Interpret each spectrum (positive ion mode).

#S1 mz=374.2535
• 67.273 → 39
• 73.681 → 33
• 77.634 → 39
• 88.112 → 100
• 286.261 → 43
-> Best ion formula, uncertain: C19H36NO6+. A better scan would help confirm this. The spectrum may be mixed. tR 141 s. Collision energy 30.

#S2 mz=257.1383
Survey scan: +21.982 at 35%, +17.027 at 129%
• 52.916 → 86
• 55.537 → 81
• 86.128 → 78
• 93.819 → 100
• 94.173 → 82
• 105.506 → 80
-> Best ion formula, uncertain: C13H21O5+. Another ion of the same compound would help confirm this. Much of the strong signal is not assigned to this ion. tR 141 s. Collision energy 30.

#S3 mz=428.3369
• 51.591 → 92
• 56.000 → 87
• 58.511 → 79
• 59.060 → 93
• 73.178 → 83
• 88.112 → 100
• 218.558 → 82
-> Best ion formula, uncertain: C24H46NO5+. A better scan would help confirm this. Much of the strong signal is not assigned to this ion. The spectrum may be mixed. tR 141 s. Collision energy 30.

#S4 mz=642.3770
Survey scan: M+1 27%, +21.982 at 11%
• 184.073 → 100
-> Best ion formula, uncertain: C33H57NO9P+. tR 141 s. Collision energy 30.
Peak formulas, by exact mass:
184.073: C5H15NO4P+

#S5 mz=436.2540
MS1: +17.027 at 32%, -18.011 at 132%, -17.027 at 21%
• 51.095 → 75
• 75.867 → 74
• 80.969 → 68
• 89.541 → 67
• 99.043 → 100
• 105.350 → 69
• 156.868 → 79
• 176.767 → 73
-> Best ion formula, uncertain: C20H38NO9+. Another ion of the same compound would help confirm this. Much of the strong signal is not assigned to this ion. tR 142 s. Collision energy 30.

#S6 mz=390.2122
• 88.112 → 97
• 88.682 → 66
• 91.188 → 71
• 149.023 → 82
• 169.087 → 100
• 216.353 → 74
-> Best ion formula, uncertain: C18H32NO8+. A better scan would help confirm this. The spectrum may be mixed. tR 142 s. Collision energy 30.

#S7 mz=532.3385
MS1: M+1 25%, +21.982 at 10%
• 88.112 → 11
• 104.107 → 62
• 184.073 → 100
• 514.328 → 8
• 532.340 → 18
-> Likely the lipid LPC 19:3 (C27H50NO7P, [M+H]+). tR 142 s. Collision energy 30.
Peak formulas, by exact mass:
532.340: precursor
514.328: C27H49NO6P+ loss of H2O
184.073: C5H15NO4P+
104.107: C5H14NO+
88.112: C5H14N+

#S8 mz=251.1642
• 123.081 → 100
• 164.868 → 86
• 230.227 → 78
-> Best ion formula, uncertain: C15H23O3+. The spectrum may be mixed. tR 142 s. Collision energy 30.

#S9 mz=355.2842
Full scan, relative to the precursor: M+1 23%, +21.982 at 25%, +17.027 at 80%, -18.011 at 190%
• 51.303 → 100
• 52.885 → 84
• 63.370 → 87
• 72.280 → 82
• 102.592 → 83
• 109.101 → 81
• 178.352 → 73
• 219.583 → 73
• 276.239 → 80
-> Best ion formula, uncertain: C21H39O4+. A better scan would help confirm this. Much of the strong signal is not assigned to this ion. tR 142 s. Collision energy 30.

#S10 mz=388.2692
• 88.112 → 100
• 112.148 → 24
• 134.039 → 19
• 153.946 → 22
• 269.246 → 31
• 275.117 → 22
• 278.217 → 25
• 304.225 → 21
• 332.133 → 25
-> Best ion formula, uncertain: C20H38NO6+. The spectrum may be mixed. tR 143 s. Collision energy 30.

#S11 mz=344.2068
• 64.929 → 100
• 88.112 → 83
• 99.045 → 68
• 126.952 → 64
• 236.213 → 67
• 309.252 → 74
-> The ion is C17H30NO6+. Another ion of the same compound would help confirm this. Much of the strong signal is not assigned to this ion. The spectrum may be mixed. tR 143 s. Collision energy 30.

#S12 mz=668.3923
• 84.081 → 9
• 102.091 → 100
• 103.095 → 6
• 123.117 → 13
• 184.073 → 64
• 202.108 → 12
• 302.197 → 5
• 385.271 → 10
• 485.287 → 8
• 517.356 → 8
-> Low-mass fragments fit 123.117 C9H15+, 102.091 C5H12NO+, 84.081 C5H10N+. The spectrum may be mixed. tR 144 s. Collision energy 30.

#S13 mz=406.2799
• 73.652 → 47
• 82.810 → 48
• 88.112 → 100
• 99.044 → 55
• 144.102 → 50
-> Best ion formula, uncertain: C20H40NO7+. A better scan would help confirm this. The spectrum may be mixed. tR 144 s. Collision energy 30.
Peak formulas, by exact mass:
144.102: C7H14NO2+
99.044: C5H7O2+
88.112: C5H14N+

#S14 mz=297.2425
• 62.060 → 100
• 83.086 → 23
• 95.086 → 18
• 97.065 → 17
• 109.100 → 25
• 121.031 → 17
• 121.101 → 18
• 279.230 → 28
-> The ion is C18H33O3+. The spectrum may be mixed. tR 145 s. Collision energy 30.

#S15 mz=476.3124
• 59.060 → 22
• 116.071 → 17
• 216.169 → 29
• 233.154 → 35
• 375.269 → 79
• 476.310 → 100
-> Best ion formula, uncertain: C26H42N3O5+. A better scan would help confirm this. The spectrum may be mixed. tR 145 s. Collision energy 30.

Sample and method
Species: Caenorhabditis elegans
MS platform: Thermo Orbitrap ID-X Tribrid
Medium: NGM plates with OP50, 51 mM NaCl
Material: whole worms (day 1 adults)
Method: positive mode lipidomics, C18
Genotype: wild type
Time: day 1 adult
Sample: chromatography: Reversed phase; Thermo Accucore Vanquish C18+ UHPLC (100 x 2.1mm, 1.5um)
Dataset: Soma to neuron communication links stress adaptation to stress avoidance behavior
